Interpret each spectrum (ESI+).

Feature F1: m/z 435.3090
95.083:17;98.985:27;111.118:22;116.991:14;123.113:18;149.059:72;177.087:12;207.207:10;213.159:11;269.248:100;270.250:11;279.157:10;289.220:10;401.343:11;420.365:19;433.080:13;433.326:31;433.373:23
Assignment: The ion is C26H43O5+. This scan alone may not settle the call. tR 508 s.

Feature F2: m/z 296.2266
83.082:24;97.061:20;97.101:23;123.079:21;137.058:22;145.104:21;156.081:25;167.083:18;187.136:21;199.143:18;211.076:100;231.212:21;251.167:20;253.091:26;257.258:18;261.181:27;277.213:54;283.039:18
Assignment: Not annotated. tR 276 s.

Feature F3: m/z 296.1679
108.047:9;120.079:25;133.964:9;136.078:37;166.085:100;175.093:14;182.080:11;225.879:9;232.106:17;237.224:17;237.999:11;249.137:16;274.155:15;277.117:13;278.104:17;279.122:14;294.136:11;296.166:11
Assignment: Tentative composition C12H26NO7+. This spectrum alone may not be enough to confirm it. tR 114 s.

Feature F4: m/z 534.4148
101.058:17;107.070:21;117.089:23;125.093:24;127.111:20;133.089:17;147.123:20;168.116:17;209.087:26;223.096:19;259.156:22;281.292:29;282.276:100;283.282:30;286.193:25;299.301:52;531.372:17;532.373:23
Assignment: Low-mass fragments fit 147.123 C5H15N4O+, 107.070 C4H11O3+. tR 495 s.

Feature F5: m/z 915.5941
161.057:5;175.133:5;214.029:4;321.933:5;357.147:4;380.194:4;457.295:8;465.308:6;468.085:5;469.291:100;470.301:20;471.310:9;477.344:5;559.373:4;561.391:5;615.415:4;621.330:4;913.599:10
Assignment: C54H84NaO10+; most likely C27H42O5 as [2M+Na]+. No structure assigned. Class: Benzene and substituted derivatives. This ion alone may not settle the call. tR 507 s.
Fragment ions: 161.057 = C8H10NaO2+ | 175.133 = C9H19O3+ | 477.344 = C25H49O8+

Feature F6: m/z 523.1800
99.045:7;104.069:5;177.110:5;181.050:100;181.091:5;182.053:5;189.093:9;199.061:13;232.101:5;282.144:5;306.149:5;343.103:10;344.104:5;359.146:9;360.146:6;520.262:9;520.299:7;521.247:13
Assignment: Tentative composition C25H31O12+. tR 209 s.
Fragment ions: 99.045 = C5H7O2+ | 181.050 = C9H9O4+ | 199.061 = C9H11O5+ | 343.103 = C15H19O9+ | 359.146 = C20H23O6+

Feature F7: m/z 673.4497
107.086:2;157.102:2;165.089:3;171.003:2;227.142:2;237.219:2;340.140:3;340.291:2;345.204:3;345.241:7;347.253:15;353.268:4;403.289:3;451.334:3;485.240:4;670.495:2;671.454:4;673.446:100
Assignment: Low-mass fragments fit 157.102 C12H13+, 107.086 C8H11+. tR 432 s.

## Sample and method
Source: Homo sapiens
Acquired on: maXis
Preparation in this study: Skin swabs from face locations; LC-MS/MS on a maXis QTOF instrument.
Treatment: Colgate facial cleanser
Time: day 1, 4 hours after first use
Material: facial skin swab
Project: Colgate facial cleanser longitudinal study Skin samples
